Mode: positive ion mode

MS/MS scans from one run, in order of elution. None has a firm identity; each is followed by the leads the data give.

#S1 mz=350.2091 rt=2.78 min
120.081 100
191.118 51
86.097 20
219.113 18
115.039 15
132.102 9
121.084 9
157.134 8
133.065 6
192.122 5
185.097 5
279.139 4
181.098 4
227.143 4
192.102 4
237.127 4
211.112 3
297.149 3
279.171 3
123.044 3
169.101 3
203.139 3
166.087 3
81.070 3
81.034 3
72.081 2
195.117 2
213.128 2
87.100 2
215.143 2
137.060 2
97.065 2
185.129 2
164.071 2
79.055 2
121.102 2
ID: [M+H]+ of C18H27N3O4; a weak lead is Ala-Phe-Ile, CCC(C)C(NC(=O)C(Cc1ccccc1)NC(=O)C(C)N)C(=O)O or something close to it. (p = 0.51).
Chance of each structure for C18H27N3O4 [M+H]+: Ala-Phe-Leu, CC(C)CC(NC(=O)C(Cc1ccccc1)NC(=O)C(C)N)C(=O)O (0.16); Ala-Phe-Ile, CCC(C)C(NC(=O)C(Cc1ccccc1)NC(=O)C(C)N)C(=O)O (0.12); not listed (0.72)
Peak formulas, by exact mass: 219.113: C12H15N2O2+; 191.118: C11H15N2O+; 185.097: C13H13O+; 181.098: C9H13N2O2+; 157.134: C8H17N2O+; 133.065: C9H9O+; 132.102: C6H14NO2+; 120.081: C8H10N+; 115.039: C5H7O3+; 86.097: C5H12N+

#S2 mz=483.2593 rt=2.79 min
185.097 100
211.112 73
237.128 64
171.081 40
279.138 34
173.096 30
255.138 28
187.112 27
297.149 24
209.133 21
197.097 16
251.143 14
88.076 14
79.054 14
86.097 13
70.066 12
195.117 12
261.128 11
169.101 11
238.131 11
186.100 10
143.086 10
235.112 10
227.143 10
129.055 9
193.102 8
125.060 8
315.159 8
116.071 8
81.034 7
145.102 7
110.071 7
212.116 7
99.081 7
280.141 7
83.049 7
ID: Small ions: 169.101 C13H13+, 145.102 C11H13+, 143.086 C11H11+, 129.055 C6H9O3+, 125.060 C7H9O2+, 116.071 C5H10NO2+, 110.071 C5H8N3+, 99.081 C6H11O+, 88.076 C4H10NO+, 86.097 C5H12N+, 83.049 C5H7O+, 81.034 C5H5O+, 79.054 C6H7+, 70.066 C4H8N+. No confident formula. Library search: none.

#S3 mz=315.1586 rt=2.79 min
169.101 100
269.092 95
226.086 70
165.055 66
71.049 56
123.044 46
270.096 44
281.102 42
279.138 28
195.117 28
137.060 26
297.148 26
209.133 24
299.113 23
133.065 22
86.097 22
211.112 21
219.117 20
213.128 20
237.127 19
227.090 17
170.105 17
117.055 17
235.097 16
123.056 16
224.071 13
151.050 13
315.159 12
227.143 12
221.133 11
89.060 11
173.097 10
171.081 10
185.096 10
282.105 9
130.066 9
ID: Precursor loses H2O to 297.148, 2 H2O to 279.138, C6H10O4 to 169.101. Small ions: 169.101 C13H13+, 137.060 C8H9O2+, 130.066 C9H8N+, 123.056 C6H7N2O+, 123.044 C7H7O2+, 117.055 C5H9O3+, 89.060 C4H9O2+, 86.097 C5H12N+, 71.049 C4H7O+. No confident formula. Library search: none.

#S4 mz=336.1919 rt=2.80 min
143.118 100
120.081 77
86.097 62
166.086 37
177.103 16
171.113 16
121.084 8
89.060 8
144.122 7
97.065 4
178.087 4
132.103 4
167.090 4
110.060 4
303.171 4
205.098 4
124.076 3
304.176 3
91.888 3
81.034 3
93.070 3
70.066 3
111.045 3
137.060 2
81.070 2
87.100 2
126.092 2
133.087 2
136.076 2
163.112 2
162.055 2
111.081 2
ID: [M+H]+ of C17H25N3O4; a weak lead is Gly-Leu-Phe, CC(C)CC(NC(=O)CN)C(=O)NC(Cc1ccccc1)C(=O)O or something close to it. (p = 0.51).
Chance of each structure for C17H25N3O4 [M+H]+: Gly-Leu-Phe, CC(C)CC(NC(=O)CN)C(=O)NC(Cc1ccccc1)C(=O)O (0.29); Gly-Phe-Leu, CC(C)CC(NC(=O)C(Cc1ccccc1)NC(=O)CN)C(=O)O (0.05); Gly-Phe-Ile, CCC(C)C(NC(=O)C(Cc1ccccc1)NC(=O)CN)C(=O)O (0.05); Gly-Ile-Phe, CCC(C)C(NC(=O)CN)C(=O)NC(Cc1ccccc1)C(=O)O (0.05); not listed (0.56)
Peak formulas, by exact mass: 178.087: C10H12NO2+; 177.103: C10H13N2O+; 171.113: C8H15N2O2+; 166.086: C9H12NO2+; 143.118: C7H15N2O+; 120.081: C8H10N+; 97.065: C6H9O+; 86.097: C5H12N+

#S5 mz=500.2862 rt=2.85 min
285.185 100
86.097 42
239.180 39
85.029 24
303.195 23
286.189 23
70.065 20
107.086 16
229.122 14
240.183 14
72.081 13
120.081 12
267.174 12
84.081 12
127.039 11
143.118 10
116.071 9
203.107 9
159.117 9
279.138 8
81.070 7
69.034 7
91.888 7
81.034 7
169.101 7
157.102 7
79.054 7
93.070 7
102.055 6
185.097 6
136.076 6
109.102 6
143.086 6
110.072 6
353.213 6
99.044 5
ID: Best ion formula, uncertain: C25H42NO9+. (p = 0.80).
Peak formulas, by exact mass: 303.195: C19H27O3+; 267.174: C19H23O+; 239.180: C18H23+; 229.122: C15H17O2+; 203.107: C13H15O2+; 185.097: C13H13O+; 169.101: C13H13+; 159.117: C12H15+; 157.102: C12H13+; 143.086: C11H11+; 127.039: C6H7O3+; 109.102: C8H13+; 107.086: C8H11+; 99.044: C5H7O2+; 93.070: C7H9+; 85.029: C4H5O2+; 81.070: C6H9+; 81.034: C5H5O+; 79.054: C6H7+; 69.034: C4H5O+

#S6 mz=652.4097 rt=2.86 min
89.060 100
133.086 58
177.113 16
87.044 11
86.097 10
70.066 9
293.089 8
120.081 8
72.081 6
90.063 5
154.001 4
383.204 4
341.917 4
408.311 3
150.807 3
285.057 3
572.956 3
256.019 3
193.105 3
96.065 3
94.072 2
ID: [M+NH4]+ of C28H58O15, probably HO-PEG14-OH, OCCOCCOCCOCCOCCOCCOCCOCCOCCOCCOCCOCCOCCOCCO. Class: Organooxygen compounds. (p = 0.82).
Chance of each structure for C28H58O15 [M+NH4]+: HO-PEG14-OH, OCCOCCOCCOCCOCCOCCOCCOCCOCCOCCOCCOCCOCCOCCO (0.82); not listed (0.18)
Peak formulas, by exact mass: 177.113: C8H17O4+; 133.086: C6H13O3+; 89.060: C4H9O2+; 87.044: C4H7O2+

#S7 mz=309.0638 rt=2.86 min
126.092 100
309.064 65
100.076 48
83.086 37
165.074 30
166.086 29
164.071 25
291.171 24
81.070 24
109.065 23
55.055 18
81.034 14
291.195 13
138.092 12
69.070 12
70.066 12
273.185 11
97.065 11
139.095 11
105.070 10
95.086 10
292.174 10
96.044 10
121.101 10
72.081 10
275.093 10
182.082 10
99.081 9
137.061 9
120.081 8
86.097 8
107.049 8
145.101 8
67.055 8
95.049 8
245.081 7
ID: Best ion formula, uncertain: C15H14KN2O3+. This ion alone may not settle the call.

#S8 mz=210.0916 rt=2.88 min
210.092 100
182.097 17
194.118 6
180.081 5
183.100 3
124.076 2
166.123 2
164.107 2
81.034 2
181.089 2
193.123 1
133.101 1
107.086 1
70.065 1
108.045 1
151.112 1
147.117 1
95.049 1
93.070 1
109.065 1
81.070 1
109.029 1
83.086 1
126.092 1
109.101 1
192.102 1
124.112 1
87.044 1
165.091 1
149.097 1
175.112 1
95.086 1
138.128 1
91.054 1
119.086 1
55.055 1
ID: Best ion formula, uncertain: C14H12NO+. Possibly formed in the source. (p = 0.78).
Peak formulas, by exact mass: 210.092: precursor; 182.097: C13H12N+ (loss of CO); 180.081: C13H10N+ (loss of CH2O); 108.045: C6H6NO+; 95.049: C6H7O+; 91.054: C7H7+; 81.034: C5H5O+; 55.055: C4H7+
